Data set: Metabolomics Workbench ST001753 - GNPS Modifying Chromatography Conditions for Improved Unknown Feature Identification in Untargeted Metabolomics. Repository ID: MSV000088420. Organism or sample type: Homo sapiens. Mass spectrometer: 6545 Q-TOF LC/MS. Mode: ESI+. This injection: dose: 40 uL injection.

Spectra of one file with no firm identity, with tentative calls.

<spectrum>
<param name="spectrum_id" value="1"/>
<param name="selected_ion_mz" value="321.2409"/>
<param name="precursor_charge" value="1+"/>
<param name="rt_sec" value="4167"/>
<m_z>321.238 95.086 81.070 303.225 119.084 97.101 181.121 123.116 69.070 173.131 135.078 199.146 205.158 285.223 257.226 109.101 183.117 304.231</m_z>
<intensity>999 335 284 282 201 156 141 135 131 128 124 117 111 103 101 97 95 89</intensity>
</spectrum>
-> Best ion formula, uncertain: C18H34NaO3+. The call may need more than this one scan.

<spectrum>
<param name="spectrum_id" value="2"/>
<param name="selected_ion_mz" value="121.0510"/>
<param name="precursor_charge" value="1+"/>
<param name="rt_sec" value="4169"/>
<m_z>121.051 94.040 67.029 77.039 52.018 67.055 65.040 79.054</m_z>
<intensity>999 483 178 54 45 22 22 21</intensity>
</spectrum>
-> Mass differences fit HCN to 94.040. [M+H]+ of C5H4N4, probably Purine, c1ncc2nc[nH]c2n1. Estimated probability 0.85.
Candidates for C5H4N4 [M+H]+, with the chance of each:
Purine, c1ncc2nc[nH]c2n1: 0.85
something else: 0.15

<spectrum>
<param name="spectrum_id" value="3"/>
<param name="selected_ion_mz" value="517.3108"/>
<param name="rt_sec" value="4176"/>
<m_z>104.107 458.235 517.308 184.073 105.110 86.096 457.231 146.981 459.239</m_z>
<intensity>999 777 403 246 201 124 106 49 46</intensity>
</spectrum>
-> Mass differences fit C3H9N to 458.235. Fragments with one fitting formula: 104.107 C5H14NO+, 86.096 C5H12N+. No confident formula. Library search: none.

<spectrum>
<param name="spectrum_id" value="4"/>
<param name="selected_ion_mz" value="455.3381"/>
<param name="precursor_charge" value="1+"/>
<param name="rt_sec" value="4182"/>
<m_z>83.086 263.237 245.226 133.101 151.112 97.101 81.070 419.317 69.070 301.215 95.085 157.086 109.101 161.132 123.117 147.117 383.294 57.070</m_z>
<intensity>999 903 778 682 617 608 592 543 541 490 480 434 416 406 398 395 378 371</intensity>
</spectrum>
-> Mass differences fit 2 H2O to 419.317. Fragments with one fitting formula: 151.112 C10H15O+, 133.101 C10H13+, 97.101 C7H13+, 83.086 C6H11+, 81.070 C6H9+. Formula candidates: C26H47O6+ (score 0.90, explains 95%); C27H43N4O2+ (score 0.09, explains 95%). If right, neutral C26H46O6, [M+H]+. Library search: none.

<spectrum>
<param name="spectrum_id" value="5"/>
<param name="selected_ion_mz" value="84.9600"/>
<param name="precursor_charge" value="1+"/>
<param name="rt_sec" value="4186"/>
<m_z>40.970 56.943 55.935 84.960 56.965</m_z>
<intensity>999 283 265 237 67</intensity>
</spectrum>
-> Reads as inorganic or metal-containing ion. Estimated probability 0.80.

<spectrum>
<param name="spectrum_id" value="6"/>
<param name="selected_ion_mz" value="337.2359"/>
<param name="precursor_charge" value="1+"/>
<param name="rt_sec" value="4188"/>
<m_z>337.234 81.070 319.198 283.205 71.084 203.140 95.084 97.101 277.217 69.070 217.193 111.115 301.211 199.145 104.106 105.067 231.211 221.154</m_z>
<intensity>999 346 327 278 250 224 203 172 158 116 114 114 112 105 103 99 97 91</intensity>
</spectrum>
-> Fragments with one fitting formula: 104.106 C5H14NO+, 97.101 C7H13+, 81.070 C6H9+, 69.070 C5H9+. No confident formula. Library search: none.

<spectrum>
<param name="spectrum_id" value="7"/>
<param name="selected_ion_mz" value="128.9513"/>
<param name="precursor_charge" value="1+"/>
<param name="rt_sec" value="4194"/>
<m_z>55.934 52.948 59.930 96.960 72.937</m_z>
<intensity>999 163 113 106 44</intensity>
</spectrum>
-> Reads as inorganic or metal-containing ion. Estimated probability 0.80.

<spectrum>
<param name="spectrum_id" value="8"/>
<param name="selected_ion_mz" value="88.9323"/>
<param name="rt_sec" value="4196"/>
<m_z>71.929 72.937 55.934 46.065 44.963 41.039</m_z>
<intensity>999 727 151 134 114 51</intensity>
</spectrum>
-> Reads as inorganic or metal-containing ion. Estimated probability 0.80.

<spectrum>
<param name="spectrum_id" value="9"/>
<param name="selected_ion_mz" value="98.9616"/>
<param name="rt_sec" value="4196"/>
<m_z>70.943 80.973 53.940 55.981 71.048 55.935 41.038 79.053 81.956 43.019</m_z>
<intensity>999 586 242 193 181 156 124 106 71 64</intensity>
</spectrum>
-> Reads as inorganic or metal-containing ion. Estimated probability 0.80.

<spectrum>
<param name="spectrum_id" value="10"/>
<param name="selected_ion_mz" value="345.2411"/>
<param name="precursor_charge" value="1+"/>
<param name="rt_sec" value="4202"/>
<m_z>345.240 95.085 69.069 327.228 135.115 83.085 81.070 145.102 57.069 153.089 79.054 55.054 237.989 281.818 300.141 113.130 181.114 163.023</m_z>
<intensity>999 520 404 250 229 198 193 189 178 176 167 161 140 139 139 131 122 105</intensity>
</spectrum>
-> Best ion formula, uncertain: C20H34NaO3+. Estimated probability 0.52.

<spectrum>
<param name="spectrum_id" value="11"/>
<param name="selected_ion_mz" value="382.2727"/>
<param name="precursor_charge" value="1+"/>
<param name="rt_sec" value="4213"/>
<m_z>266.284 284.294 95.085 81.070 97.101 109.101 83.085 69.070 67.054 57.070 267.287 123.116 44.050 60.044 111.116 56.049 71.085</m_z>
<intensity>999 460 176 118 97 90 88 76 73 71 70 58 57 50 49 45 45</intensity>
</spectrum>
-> Mass differences fit H3PO4 to 284.294. Lipid SPBP 18:0;O2 (C18H40NO5P, [M+H]+); chains and positions are not fixed.

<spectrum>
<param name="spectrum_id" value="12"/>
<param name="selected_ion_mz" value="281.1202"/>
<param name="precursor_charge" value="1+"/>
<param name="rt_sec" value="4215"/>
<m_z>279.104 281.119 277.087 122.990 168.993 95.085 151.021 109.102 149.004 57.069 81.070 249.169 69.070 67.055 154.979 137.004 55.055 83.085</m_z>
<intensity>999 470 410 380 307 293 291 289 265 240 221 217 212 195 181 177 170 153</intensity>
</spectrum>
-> Reads as iron adduct ion (FeC14H25O2+). Estimated probability 0.80.

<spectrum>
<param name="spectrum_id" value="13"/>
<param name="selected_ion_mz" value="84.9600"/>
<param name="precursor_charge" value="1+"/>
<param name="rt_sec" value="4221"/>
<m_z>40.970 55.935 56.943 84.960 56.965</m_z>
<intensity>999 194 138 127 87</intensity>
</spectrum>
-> Reads as inorganic or metal-containing ion. Estimated probability 0.80.

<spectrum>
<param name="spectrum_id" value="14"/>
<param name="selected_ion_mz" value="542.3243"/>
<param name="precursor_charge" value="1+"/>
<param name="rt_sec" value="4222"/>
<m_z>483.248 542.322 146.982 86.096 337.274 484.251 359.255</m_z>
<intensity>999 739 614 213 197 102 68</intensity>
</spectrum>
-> Mass differences fit C3H9N to 483.248. Ion C26H50NNaO7P+, likely [M+Na]+ of C26H50NO7P; structure open. Class: Glycerophospholipids. Estimated probability 0.97.

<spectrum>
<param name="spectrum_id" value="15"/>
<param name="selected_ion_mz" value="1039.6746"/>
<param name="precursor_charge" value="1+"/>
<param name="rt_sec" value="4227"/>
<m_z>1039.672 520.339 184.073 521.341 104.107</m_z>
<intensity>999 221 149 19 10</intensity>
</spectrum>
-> Best ion formula, uncertain: C52H101N2O14P2+.
